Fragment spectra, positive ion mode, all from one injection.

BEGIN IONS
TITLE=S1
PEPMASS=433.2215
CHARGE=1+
81.0705 41 C6H9+
93.0703 42 C7H9+
95.0859 48 C7H11+
107.0856 51 C8H11+
119.0855 46 C9H11+
121.1014 41 C9H13+
123.0808 54 C8H11O+
133.1010 41 C10H13+
135.0804 56
145.1010 51 C11H13+
149.0957 46 C10H13O+
157.1012 41 C12H13+
159.1166 43 C12H15+
161.0962 46 C11H13O+
171.1175 41 C13H15+
173.0957 56 C12H13O+
175.1118 47 C12H15O+
187.1116 47 C13H15O+
309.1487 42
351.1589 64 C22H23O4+ (C2H10O3 lost)
351.1967 45 C23H27O3+ (CH6O4 lost)
355.1906 46 C22H27O4+ (C2H6O3 lost)
369.1691 86
369.2081 61
387.1780 53
397.2042 70
415.1690 100
415.2214 75
END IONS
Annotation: Best ion formula, uncertain: C24H33O7+. It comes off at 6.4 min.

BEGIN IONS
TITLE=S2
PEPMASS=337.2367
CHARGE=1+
81.0704 31 C6H9+
93.0704 34 C7H9+
95.0859 43 C7H11+
107.0857 51 C8H11+
109.1014 39 C8H13+
111.0806 51 C7H11O+
119.0856 48 C9H11+
121.1013 59 C9H13+
133.1011 56 C10H13+
135.1167 40 C10H15+
137.0961 30 C9H13O+
145.1012 42 C11H13+ (C9H20O4 lost)
147.1168 31 C11H15+ (C9H18O4 lost)
149.0959 40 C10H13O+ (C10H20O3 lost)
151.1117 31 C10H15O+ (C10H18O3 lost)
159.1166 44 C12H15+ (C8H18O4 lost)
163.1117 33 C11H15O+ (C9H18O3 lost)
171.1167 35 C13H15+ (C7H18O4 lost)
173.1324 45 C13H17+ (C7H16O4 lost)
185.1324 33 C14H17+ (C6H16O4 lost)
203.1429 31 C14H19O+ (C6H14O3 lost)
245.1531 30
273.1477 37
283.2049 44
301.2151 82
319.1524 39
319.2258 66
337.2362 100 C20H33O4+ precursor
END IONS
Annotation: Ion formula C20H33O4+; adduct and structure open. It comes off at 6.6 min.

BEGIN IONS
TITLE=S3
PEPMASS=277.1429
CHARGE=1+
93.0702 11 C7H9+ (C9H12O4 lost)
139.0751 12 C8H11O2+ (C8H10O2 lost)
145.1010 6 C11H13+ (C5H8O4 lost)
151.0753 13 C9H11O2+ (C7H10O2 lost)
157.1012 8 C12H13+ (C4H8O4 lost)
165.0908 26 C10H13O2+ (C6H8O2 lost)
171.1169 8 C13H15+ (C3H6O4 lost)
175.0753 10 C11H11O2+ (C5H10O2 lost)
175.1115 13 C12H15O+ (C4H6O3 lost)
185.1322 11 C14H17+ (C2H4O4 lost)
187.1114 6 C13H15O+ (C3H6O3 lost)
189.0909 30 C12H13O2+ (C4H8O2 lost)
189.1273 15 C13H17O+ (C3H4O3 lost)
199.1111 8
202.0989 6
203.1066 26 C13H15O2+ (C3H6O2 lost)
203.1432 11 C14H19O+ (C2H2O3 lost)
213.1272 18 C15H17O+ (CH2O2 + H2O lost)
215.1065 27 C14H15O2+ (C2H6O2 lost)
217.1220 27 C14H17O2+ (C2H4O2 lost)
223.1114 6 C16H15O+ (3 H2O lost)
226.0981 9
231.1042 6
231.1377 100 C15H19O2+ (CH2O2 lost)
241.1220 42 C16H17O2+ (2 H2O lost)
259.1325 74 C16H19O3+ (H2O lost)
259.1682 7
277.1434 40 C16H21O4+ precursor
END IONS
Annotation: Ion C16H21O4+, likely [M+H]+ of C16H20O4; structure open. It comes off at 6.9 min.
Ranked candidates: 0.21 CC1=C(C)C(=O)C(CCC2(C)CCC(=O)O2)=C(C)C1=O as [M+H]+ | 0.16 CC(=CCC1=C(C)C(=O)C(C)=C(C)C1=O)CCC(=O)O as [M+H]+ | 0.07 Tocopheronic acid, CC1=C(C)C(=O)C(CCC(C)(O)CCC(=O)O)=C(C)C1=O as [M+H-H2O]+ | 0.56 none of these

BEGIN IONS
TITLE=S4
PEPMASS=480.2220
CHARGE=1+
107.0858 33 C8H11+
109.0649 28 C7H9O+
119.0855 25 C9H11+
121.1016 27 C9H13+
123.0809 27 C8H11O+
133.1010 26 C10H13+
135.0804 31
145.1013 23 C11H13+
161.0962 21 C11H13O+
173.0961 24 C12H13O+
177.0904 25 C11H13O2+
189.0910 24 C12H13O2+
191.1061 24 C12H15O2+
215.1069 23 C14H15O2+
353.1742 23
371.1854 21 C22H27O5+ (C2H7NO4 lost)
381.1657 32
381.2103 25
385.1614 24
399.1752 51
399.2181 30
409.2066 28
417.1915 43 C23H29O7+ (CH5NO2 lost)
427.1640 50
427.2223 46 C21H33NO8+•
445.1769 100
445.2298 40
463.1949 56
END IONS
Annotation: Ion formula C24H34NO9+; adduct and structure open. It comes off at 6.4 min.

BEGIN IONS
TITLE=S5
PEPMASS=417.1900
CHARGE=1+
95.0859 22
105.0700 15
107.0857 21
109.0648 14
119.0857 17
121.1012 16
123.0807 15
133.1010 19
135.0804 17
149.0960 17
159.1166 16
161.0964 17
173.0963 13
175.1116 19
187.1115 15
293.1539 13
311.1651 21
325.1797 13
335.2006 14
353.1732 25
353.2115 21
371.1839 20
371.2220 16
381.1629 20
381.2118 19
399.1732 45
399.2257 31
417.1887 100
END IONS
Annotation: Fragments with one fitting formula: 149.0960 C10H13O+, 133.1010 C10H13+, 123.0807 C8H11O+, 121.1012 C9H13+, 119.0857 C9H11+, 109.0648 C7H9O+, 107.0857 C8H11+, 105.0700 C8H9+, 95.0859 C7H11+. It comes off at 7.1 min.

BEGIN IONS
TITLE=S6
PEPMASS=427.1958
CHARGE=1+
97.0653 14 C6H9O+
99.0445 34 C5H7O2+
107.0858 9 C8H11+
115.0757 12 C6H11O2+
121.1015 18 C9H13+
123.0806 9 C8H11O+
125.0596 10 C7H9O2+
133.1012 12 C10H13+
135.0804 12
137.0957 11 C9H13O+
147.1167 16 C11H15+
159.1168 13 C12H15+
161.0960 11 C11H13O+
161.1324 9 C12H17+
163.1116 10 C11H15O+
165.0912 9 C10H13O2+
175.1112 10 C12H15O+
177.1272 17 C12H17O+
187.1120 9 C13H15O+
189.1270 9 C13H17O+
205.1220 20 C13H17O2+
223.1317 17
233.1160 19
321.1714 11
349.1667 12
363.1818 22 C20H27O6+ (CH2O2 + H2O lost)
381.1916 100 C20H29O7+ (CH2O2 lost)
409.2060 13
END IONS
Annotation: Best ion formula, uncertain: C21H31O9+. It comes off at 6.9 min.

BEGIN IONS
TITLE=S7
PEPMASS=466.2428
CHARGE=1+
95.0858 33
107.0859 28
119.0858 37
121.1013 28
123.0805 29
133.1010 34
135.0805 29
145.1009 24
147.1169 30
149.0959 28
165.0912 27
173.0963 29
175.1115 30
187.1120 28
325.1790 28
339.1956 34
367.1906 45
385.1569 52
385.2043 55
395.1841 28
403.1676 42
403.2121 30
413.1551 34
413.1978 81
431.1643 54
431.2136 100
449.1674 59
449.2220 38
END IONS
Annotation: Fragments with one fitting formula: 149.0959 C10H13O+, 147.1169 C11H15+, 133.1010 C10H13+, 123.0805 C8H11O+, 121.1013 C9H13+, 119.0858 C9H11+, 107.0859 C8H11+, 95.0858 C7H11+. It comes off at 6.8 min.

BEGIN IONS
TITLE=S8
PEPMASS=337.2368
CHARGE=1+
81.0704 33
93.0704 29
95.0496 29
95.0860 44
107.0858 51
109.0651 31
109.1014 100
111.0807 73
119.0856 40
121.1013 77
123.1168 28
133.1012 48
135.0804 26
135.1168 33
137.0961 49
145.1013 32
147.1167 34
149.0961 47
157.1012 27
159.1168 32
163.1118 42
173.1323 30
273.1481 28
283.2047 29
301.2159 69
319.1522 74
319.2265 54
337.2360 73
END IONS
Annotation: Precursor loses H2O to 319.2265, 2 H2O to 301.2159. Fragments with one fitting formula: 173.1323 C13H17+, 163.1118 C11H15O+, 159.1168 C12H15+, 149.0961 C10H13O+, 147.1167 C11H15+, 145.1013 C11H13+, 137.0961 C9H13O+, 135.1168 C10H15+, 133.1012 C10H13+, 123.1168 C9H15+, 121.1013 C9H13+, 119.0856 C9H11+, 111.0807 C7H11O+, 109.1014 C8H13+, 109.0651 C7H9O+, 107.0858 C8H11+, 95.0860 C7H11+, 95.0496 C6H7O+, 93.0704 C7H9+, 81.0704 C6H9+. It comes off at 6.9 min.

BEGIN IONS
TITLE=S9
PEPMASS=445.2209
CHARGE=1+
81.0704 33 C6H9+
83.0497 36 C5H7O+
95.0860 39 C7H11+
105.0703 41 C8H9+
107.0860 53 C8H11+
109.0653 34 C7H9O+
109.1014 39 C8H13+
119.0859 33 C9H11+
121.1014 39 C9H13+
123.0805 40 C8H11O+
133.1013 48 C10H13+
135.0804 50
137.0965 36 C9H13O+
145.1010 42 C11H13+
147.1170 33 C11H15+
149.0963 52 C10H13O+
157.1011 40 C12H13+
159.1169 38 C12H15+
161.0958 37 C11H13O+
173.0962 34 C12H13O+
175.1117 33 C12H15O+
187.1114 37 C13H15O+
381.2080 37 C24H29O4+ (CH2O2 + H2O lost)
399.2223 39
409.2012 50 C25H29O5+ (2 H2O lost)
427.1689 45
427.2161 82
445.2264 100 C25H33O7+ precursor
END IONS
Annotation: Best ion formula, uncertain: C25H33O7+. It comes off at 7.0 min.

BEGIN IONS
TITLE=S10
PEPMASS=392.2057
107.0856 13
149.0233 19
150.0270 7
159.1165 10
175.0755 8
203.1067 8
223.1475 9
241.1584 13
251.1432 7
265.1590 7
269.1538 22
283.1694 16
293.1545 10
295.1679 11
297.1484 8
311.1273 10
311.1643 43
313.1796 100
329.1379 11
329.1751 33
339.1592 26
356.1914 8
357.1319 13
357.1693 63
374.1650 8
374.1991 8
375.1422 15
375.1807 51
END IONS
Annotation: Precursor loses NH3 to 375.1807, H2O + NH3 to 357.1693. Fragments with one fitting formula: 149.0233 C8H5O3+, 107.0856 C8H11+. Often a marker: 149.0233 (phthalate); isomers are possible. It comes off at 6.8 min.

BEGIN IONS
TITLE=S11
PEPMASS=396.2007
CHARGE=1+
107.0859 15 C8H11+
157.1007 14 C12H13+
171.1164 14 C13H15+
175.1116 14 C12H15O+
203.1068 15 C13H15O2+ (C7H15NO5 lost)
241.1586 14 C17H21O+ (C3H9NO6 lost)
245.1534 15 C16H21O2+ (C4H9NO5 lost)
248.1275 14
255.1380 16 C17H19O2+ (C3H11NO5 lost)
269.1539 19 C18H21O2+ (C2H9NO5 lost)
273.1481 18 C17H21O3+ (C3H9NO4 lost)
287.1640 30 C18H23O3+ (C2H7NO4 lost)
289.1776 17
297.1482 22 C19H21O3+ (CH9NO4 lost)
301.1434 15 C18H21O4+ (C2H9NO3 lost)
315.1588 46 C19H23O4+ (CH7NO3 lost)
315.1945 16
317.1744 14 C19H25O4+ (CH5NO3 lost)
319.1544 16 C18H23O5+ (C2H7NO2 lost)
333.1692 57
343.1536 46
343.1901 23
350.1968 20 C19H28NO5+ (CH2O2 lost)
361.1638 100
361.2017 25
378.1935 35
379.1749 65 C20H27O7+ (NH3 lost)
396.2021 70 C20H30NO7+ precursor
END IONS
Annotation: Ion C20H30NO7+, likely [M+NH4]+ of C20H26O7; structure open. It comes off at 6.9 min.

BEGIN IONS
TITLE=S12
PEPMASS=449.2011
81.0704 12 C6H9+
87.0445 95 C4H7O2+
95.0860 11 C7H11+
105.0549 17 C4H9O3+
107.0859 13 C8H11+
109.1015 14 C8H13+
119.0858 15 C9H11+
123.0800 12 C8H11O+
133.1014 16 C10H13+
135.0801 15
145.1015 11 C11H13+
147.1169 10 C11H15+
151.0754 10 C9H11O2+
155.0702 100 C8H11O3+
159.1171 12 C12H15+
161.0955 15 C11H13O+
161.1326 10 C12H17+
163.0752 11 C10H11O2+
171.1171 13 C13H15+
173.0808 28 C8H13O4+
175.1118 10 C12H15O+
191.0912 19 C8H15O5+
205.1221 10 C13H17O2+
259.1157 18
403.2110 12
413.1942 13
414.1982 10
431.2092 24
END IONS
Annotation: [M+H]+ of C20H32O11; a weak lead is CC(O)CC(=O)OC(C)CC(=O)OC(C)CC(=O)OC(C)CC(=O)OC(C)CC(=O)O or something close to it. Likely class: Carboxylic acids and derivatives. It comes off at 7.0 min.
Ranked candidates for C20H32O11 [M+H]+: 0.31 CC(O)CC(=O)OC(C)CC(=O)OC(C)CC(=O)OC(C)CC(=O)OC(C)CC(=O)O | 0.69 none of these

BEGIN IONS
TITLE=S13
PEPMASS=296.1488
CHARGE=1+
147.0801 4 C10H11O+ (C5H11NO4 lost)
156.0932 5
159.1166 24 C12H15+ (C3H7NO5 lost)
161.0958 4 C11H13O+ (C4H9NO4 lost)
171.1165 21 C13H15+ (C2H7NO5 lost)
173.0958 6 C12H13O+ (C3H9NO4 lost)
174.1036 5
187.1115 16 C13H15O+ (C2H7NO4 lost)
189.1271 67 C13H17O+ (C2H5NO4 lost)
197.0958 4 C14H13O+ (CH9NO4 lost)
199.1109 8
215.1063 44 C14H15O2+ (CH7NO3 lost)
233.1168 24 C14H17O3+ (CH5NO2 lost)
243.1011 14 C15H15O3+ (2 H2O + NH3 lost)
261.1116 50
279.1222 100
END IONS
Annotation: Ion C15H22NO5+, likely [M+NH4]+ of C15H18O5; structure open. It comes off at 6.5 min.

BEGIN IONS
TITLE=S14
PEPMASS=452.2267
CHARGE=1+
109.0650 18 C7H9O+
121.1018 18 C9H13+
123.0806 16 C8H11O+
133.1011 19 C10H13+
135.0806 21
145.1010 21 C11H13+
159.1166 19 C12H15+
161.0961 16 C11H13O+
187.1118 17 C13H15O+
217.1223 17 C14H17O2+
229.1224 17 C15H17O2+
325.1797 27 C21H25O3+ (C2H9NO5 lost)
329.1746 24 C20H25O4+ (C3H9NO4 lost)
339.1593 19 C21H23O4+ (C2H11NO4 lost)
343.1900 24 C21H27O4+ (C2H7NO4 lost)
353.1741 30
357.1697 20 C21H25O5+ (C2H9NO3 lost)
371.1850 61 C22H27O5+ (CH7NO3 lost)
381.1682 17
389.1568 18
389.1990 45
399.1765 53
399.2184 23
417.1510 16
417.1900 100
435.1571 21
435.2086 48
452.2265 22 C23H34NO8+ precursor
END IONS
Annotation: Ion C23H34NO8+, likely [M+NH4]+ of C23H30O8; structure open. It comes off at 6.8 min.

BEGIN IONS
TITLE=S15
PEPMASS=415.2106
83.0496 18 C5H7O+
95.0859 23 C7H11+
107.0859 25 C8H11+
119.0855 23 C9H11+
121.1014 22 C9H13+
123.0806 20 C8H11O+
133.1012 18 C10H13+
135.0805 37
145.1012 18 C11H13+
149.0964 20 C10H13O+
157.1012 21 C12H13+
159.1171 18 C12H15+
161.0962 24 C11H13O+
173.0962 18 C12H13O+
175.1118 21 C12H15O+
177.0910 17 C11H13O2+
201.1282 17 C14H17O+
309.1487 20 C20H21O3+ (C4H10O3 lost)
351.1564 25
351.1958 26 C23H27O3+ (CH2O2 + H2O lost)
369.1695 20 C22H25O5+ (C2H6O lost)
369.2099 25
371.1824 19
379.1906 27 C24H27O4+ (2 H2O lost)
397.1257 37
397.1640 39
397.2043 42
415.2141 100 C24H31O6+ precursor
END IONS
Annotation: Ion formula C24H31O6+; adduct and structure open. It comes off at 7.1 min.

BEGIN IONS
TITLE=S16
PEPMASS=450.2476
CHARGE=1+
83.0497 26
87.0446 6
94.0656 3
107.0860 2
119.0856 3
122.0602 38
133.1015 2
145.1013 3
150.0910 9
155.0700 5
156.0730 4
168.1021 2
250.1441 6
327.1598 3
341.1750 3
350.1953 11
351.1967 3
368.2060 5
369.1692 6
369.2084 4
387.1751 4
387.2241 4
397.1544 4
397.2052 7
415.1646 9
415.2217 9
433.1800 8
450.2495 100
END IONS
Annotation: Fragments with one fitting formula: 145.1013 C11H13+, 133.1015 C10H13+, 122.0602 C7H8NO+, 119.0856 C9H11+, 107.0860 C8H11+, 94.0656 C6H8N+, 87.0446 C4H7O2+, 83.0497 C5H7O+. It comes off at 7.0 min.

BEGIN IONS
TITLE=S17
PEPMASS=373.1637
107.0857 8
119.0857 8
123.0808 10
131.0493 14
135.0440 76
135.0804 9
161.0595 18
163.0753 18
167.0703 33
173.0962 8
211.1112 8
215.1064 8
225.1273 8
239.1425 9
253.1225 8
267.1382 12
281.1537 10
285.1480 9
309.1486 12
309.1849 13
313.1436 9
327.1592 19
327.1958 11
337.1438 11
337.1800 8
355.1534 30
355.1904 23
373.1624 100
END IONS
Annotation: Precursor loses H2O to 355.1534, 2 H2O to 337.1438, CH2O2 to 327.1592, CH2O2 + H2O to 309.1486. Fragments with one fitting formula: 123.0808 C8H11O+, 119.0857 C9H11+, 107.0857 C8H11+. It comes off at 6.7 min.

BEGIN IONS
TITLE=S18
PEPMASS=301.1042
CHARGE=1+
93.0704 6 C7H9+
95.0860 5 C7H11+
105.0702 6 C8H9+ (C7H9NaO5 lost)
107.0857 6 C8H11+ (C7H7NaO5 lost)
109.1015 5 C8H13+ (C7H5NaO5 lost)
119.0859 7 C9H11+ (C6H7NaO5 lost)
121.1014 6 C9H13+ (C6H5NaO5 lost)
123.1170 7 C9H15+ (C6H3NaO5 lost)
133.1012 8 C10H13+ (C5H5NaO5 lost)
145.1010 8 C11H13+ (C4H5NaO5 lost)
147.1170 6 C11H15+ (C4H3NaO5 lost)
149.0961 6 C10H13O+ (C5H5NaO4 lost)
157.1012 7 C12H13+ (C3H5NaO5 lost)
159.1167 7 C12H15+ (C3H3NaO5 lost)
171.1166 7 C13H15+ (C2H3NaO5 lost)
173.1322 6 C13H17+ (C2HNaO5 lost)
175.1114 7 C12H15O+ (C3H3NaO4 lost)
185.1325 6
199.1481 6
213.1270 7
227.1426 6
241.1215 5
255.1376 9
255.1745 6
257.1121 15
283.1341 8
283.2039 11
301.1060 100 C15H18NaO5+ precursor
END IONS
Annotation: Ion formula C15H18NaO5+; adduct and structure open. Another ion of the same compound would help confirm this. It comes off at 6.6 min.

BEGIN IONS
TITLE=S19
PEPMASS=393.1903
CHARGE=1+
99.0444 24 C5H7O2+
107.0858 23 C8H11+
109.1013 35 C8H13+
119.0858 29 C9H11+
125.0599 28 C7H9O2+
133.1014 21 C10H13+
135.0803 27
137.0962 59 C9H13O+
145.1011 22 C11H13+
161.0962 22 C11H13O+
165.0911 26 C10H13O2+
171.1165 19 C13H15+
175.1121 20 C12H15O+
179.1067 95 C11H15O2+
189.1275 34 C13H17O+
217.1226 21 C14H17O2+ (C7H12O5 lost)
231.1379 23 C15H19O2+ (C6H10O5 lost)
233.1537 25 C15H21O2+ (C6H8O5 lost)
249.1477 30
269.1539 26 C18H21O2+ (C3H8O5 lost)
277.1440 20 C16H21O4+ (C5H8O3 lost)
314.1821 29
329.1739 33
347.1853 34 C20H27O5+ (CH2O2 lost)
357.1702 24 C21H25O5+ (2 H2O lost)
358.1706 21
375.1794 100
376.1834 23
END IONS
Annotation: Ion C21H29O7+, likely [M+H]+ of C21H28O7; structure open. It comes off at 6.8 min.

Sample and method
Source given for the study: environmental samples
MS platform: Q Exactive
Preparation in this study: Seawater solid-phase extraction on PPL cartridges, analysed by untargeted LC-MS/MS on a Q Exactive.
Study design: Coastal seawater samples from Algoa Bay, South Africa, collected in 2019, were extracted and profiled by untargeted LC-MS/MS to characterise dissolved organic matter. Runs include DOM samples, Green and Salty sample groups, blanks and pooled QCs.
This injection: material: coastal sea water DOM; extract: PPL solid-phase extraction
Dataset: Coastla Survey from Algoa Bay South Africa
